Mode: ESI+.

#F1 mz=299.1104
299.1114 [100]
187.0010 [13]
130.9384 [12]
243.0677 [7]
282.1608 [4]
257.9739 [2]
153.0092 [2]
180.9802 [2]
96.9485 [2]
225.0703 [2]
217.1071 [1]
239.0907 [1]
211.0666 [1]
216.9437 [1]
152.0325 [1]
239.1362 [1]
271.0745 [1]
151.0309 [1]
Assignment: The ion is C12H20NaO7+. This ion alone may not settle the call. Retention 0.5 min.

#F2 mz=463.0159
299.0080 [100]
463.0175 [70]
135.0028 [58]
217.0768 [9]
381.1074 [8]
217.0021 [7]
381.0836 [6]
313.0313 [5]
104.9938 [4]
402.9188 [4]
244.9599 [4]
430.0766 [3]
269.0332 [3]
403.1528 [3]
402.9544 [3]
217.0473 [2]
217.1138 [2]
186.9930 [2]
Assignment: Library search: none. Formula candidates: C11H17N2O14P2+ 0.11. Retention 0.4 min.

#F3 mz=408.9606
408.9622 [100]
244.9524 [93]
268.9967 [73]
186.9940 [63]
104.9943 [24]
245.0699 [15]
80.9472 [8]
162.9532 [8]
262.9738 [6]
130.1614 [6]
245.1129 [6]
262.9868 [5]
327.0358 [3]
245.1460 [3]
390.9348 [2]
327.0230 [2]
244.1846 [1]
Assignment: Reads as salt cluster ion (C8H12O8ClNa6+). Estimated probability 0.92. Retention 0.4 min.

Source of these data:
Sample metadata: run type: standard; method: positive mode QTOF lipidomics; material: lipid standard mixture
Dataset: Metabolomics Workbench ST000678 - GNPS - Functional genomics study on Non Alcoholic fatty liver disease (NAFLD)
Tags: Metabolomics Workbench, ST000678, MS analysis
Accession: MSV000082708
